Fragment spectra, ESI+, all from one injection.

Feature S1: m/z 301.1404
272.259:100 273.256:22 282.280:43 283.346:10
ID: Ion formula probably C16H22NaO4+. This ion alone may not settle the call. Much of the strong signal is not assigned to this ion. Eluted at 8.2 min.

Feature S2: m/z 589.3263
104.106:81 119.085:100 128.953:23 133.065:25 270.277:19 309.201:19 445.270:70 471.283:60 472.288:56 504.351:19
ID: By mass alone: 119.085 C9H11+, 104.106 C5H14NO+. Often a marker: 104.106 (choline); isomers are possible. Eluted at 8.2 min.

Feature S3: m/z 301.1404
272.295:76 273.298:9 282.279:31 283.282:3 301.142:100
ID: Composition C16H22NaO4+; not identified further. This ion alone may not settle the call. Eluted at 8.4 min.

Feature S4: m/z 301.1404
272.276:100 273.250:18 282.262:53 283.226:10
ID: Ion formula probably C16H22NaO4+. Much of the strong signal is not assigned to this ion. Eluted at 8.4 min.

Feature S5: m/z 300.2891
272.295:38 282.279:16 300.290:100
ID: C18H38NO2+; most likely C18H37NO2 as [M+H]+. No structure assigned. Eluted at 8.4 min.
Annotated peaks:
  300.290 precursor
  282.279 C18H36NO+ (H2O lost)
  272.295 C17H38NO+ (CO lost)

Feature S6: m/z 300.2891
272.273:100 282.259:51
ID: Composition C18H38NO2+; not identified further. Eluted at 8.4 min.

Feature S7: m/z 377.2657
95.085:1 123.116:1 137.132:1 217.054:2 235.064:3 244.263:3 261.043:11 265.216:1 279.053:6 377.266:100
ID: Composition C21H38NaO4+; not identified further. This ion alone may not settle the call. Eluted at 8.6 min.

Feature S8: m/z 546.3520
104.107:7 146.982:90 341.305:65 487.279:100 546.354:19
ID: Likely the lipid LPC 18:0 (C26H54NO7P, [M+Na]+). Eluted at 8.7 min.
Annotated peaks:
  546.354 precursor
  487.279 C23H45NaO7P+ (C3H9N lost)
  341.305 C21H41O3+
  146.982 C2H5NaO4P+
  104.107 C5H14NO+

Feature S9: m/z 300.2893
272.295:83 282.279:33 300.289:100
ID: C18H38NO2+; most likely C18H37NO2 as [M+H]+. No structure assigned. Eluted at 8.8 min.
Annotated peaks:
  300.289 precursor
  282.279 C18H36NO+ (H2O lost)
  272.295 C17H38NO+ (CO lost)

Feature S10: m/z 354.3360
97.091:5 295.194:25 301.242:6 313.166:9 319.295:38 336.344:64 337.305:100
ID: Composition C22H44NO2+; not identified further. A better scan would help confirm this. Eluted at 8.9 min.

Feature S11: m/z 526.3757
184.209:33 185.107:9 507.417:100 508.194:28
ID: Ion formula probably C26H55NO7P+. What was isolated is the M+2 isotope of that ion. Eluted at 8.9 min.

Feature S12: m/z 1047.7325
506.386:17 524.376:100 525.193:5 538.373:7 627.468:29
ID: Composition C52H109N2O14P2+; not identified further. A better scan would help confirm this. Much of the strong signal is not assigned to this ion. Eluted at 9.0 min.

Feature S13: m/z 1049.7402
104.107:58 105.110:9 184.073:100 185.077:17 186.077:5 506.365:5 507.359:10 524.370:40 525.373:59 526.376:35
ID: Ion formula probably C52H109N2O14P2+. What was isolated is the M+2 isotope of that ion. Eluted at 9.1 min.

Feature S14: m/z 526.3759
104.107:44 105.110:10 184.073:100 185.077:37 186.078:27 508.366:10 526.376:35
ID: Composition C26H55NO7P+; not identified further. Class: Glycerophospholipids. What was isolated is the M+2 isotope of that ion. Eluted at 9.1 min.

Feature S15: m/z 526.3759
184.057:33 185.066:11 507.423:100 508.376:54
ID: Ion formula probably C26H55NO7P+. What was isolated is the M+2 isotope of that ion. Eluted at 9.1 min.

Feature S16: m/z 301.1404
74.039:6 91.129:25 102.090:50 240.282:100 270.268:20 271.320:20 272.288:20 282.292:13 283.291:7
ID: Ion formula probably C16H22NaO4+. A better scan would help confirm this. Much of the strong signal is not assigned to this ion. Eluted at 9.1 min.

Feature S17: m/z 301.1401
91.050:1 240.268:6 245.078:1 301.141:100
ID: C16H22NaO4+; most likely C16H22O4 as [M+Na]+. No structure assigned. Eluted at 9.3 min.

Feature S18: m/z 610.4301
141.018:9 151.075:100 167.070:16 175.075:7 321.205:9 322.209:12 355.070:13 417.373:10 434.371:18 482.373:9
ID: C34H60NO8+; most likely C34H56O8 as [M+NH4]+. No structure assigned. Class: Prenol lipids. Eluted at 9.4 min.
Structure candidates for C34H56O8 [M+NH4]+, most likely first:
  14% Cc1c(OC2OC(C(=O)O)C(O)C(O)C2O)cc2c(c1C)OC(C)(CCCC(C)CCCC(C)CCCC(C)C)CC2 (in silico)
  86% something else
Annotated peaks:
  417.373 C28H49O2+
  321.205 C19H29O4+
  175.075 C11H11O2+
  167.070 C9H11O3+
  151.075 C9H11O2+
  141.018 C6H5O4+

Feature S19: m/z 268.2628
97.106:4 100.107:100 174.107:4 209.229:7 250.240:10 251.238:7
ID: Ion formula probably C17H34NO+. Eluted at 9.4 min.

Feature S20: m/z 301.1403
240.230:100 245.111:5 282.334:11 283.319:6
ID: Ion formula probably C16H22NaO4+. A better scan would help confirm this. Eluted at 9.5 min.

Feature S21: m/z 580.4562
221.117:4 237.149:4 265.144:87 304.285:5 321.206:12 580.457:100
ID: Ion formula probably C34H62NO6+. A better scan would help confirm this. Eluted at 9.8 min.
Annotated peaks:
  580.457 precursor
  321.206 C19H29O4+
  304.285 C17H38NO3+
  265.144 C15H21O4+
  237.149 C14H21O3+
  221.117 C13H17O3+

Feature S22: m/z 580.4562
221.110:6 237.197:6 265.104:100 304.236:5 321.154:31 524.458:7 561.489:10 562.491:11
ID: Ion formula probably C34H62NO6+. A better scan would help confirm this. Much of the strong signal is not assigned to this ion. Eluted at 9.8 min.

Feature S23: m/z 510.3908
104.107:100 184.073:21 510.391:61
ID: Likely the lipid LPC O-18:0 (C26H56NO6P, [M+H]+). Eluted at 9.9 min.
Annotated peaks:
  510.391 precursor
  184.073 C5H15NO4P+
  104.107 C5H14NO+

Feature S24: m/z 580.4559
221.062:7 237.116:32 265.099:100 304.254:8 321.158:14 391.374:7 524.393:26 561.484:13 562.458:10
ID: Ion formula probably C34H62NO6+. A better scan would help confirm this. Eluted at 10.1 min.

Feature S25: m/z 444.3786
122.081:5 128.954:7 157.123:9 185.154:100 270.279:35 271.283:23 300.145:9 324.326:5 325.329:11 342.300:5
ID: By mass alone: 157.123 C9H17O2+. Formula candidates: C24H50N3O4+ 0.46. Eluted at 10.2 min.

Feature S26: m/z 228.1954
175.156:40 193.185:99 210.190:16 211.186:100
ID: Ion formula probably C13H26NO2+. A better scan would help confirm this. Much of the strong signal is not assigned to this ion. Eluted at 10.2 min.

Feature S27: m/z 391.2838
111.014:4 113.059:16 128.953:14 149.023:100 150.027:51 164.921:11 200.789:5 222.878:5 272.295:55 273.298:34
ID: Ion formula probably C24H39O4+. A better scan would help confirm this. Much of the strong signal is not assigned to this ion. Eluted at 10.3 min.

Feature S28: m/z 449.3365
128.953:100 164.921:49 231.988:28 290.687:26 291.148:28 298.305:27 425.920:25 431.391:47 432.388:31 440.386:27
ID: Ion formula probably C26H45N2O4+. A better scan would help confirm this. Eluted at 10.7 min.

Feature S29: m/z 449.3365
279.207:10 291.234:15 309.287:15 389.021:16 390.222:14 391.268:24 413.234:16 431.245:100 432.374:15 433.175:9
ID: Ion formula probably C26H45N2O4+. A better scan would help confirm this. Much of the strong signal is not assigned to this ion. Eluted at 10.7 min.

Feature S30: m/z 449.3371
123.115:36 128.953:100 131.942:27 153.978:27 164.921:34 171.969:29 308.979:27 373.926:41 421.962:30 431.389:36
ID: Ion formula probably C26H45N2O4+. A better scan would help confirm this. Eluted at 10.8 min.

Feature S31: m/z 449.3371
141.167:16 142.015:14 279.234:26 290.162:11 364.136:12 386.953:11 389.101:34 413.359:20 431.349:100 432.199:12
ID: Ion formula probably C26H45N2O4+. A better scan would help confirm this. Much of the strong signal is not assigned to this ion. Eluted at 10.8 min.

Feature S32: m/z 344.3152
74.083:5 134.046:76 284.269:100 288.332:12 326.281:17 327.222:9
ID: Ion formula probably C20H42NO3+. A better scan would help confirm this. Eluted at 10.9 min.

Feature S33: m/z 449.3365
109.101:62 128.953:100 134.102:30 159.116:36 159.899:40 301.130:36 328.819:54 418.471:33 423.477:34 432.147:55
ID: Ion formula probably C26H45N2O4+. A better scan would help confirm this. Eluted at 11.0 min.

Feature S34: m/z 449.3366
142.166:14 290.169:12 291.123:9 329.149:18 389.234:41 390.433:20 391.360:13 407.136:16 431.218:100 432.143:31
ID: Ion formula probably C26H45N2O4+. A better scan would help confirm this. Much of the strong signal is not assigned to this ion. Eluted at 11.1 min.

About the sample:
Sample origin: Homo sapiens
Study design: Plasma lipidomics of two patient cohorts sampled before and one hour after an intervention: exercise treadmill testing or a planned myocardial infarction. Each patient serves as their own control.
Extract: modified Folch chloroform/methanol
Method: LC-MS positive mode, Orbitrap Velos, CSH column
Material: plasma
Dataset: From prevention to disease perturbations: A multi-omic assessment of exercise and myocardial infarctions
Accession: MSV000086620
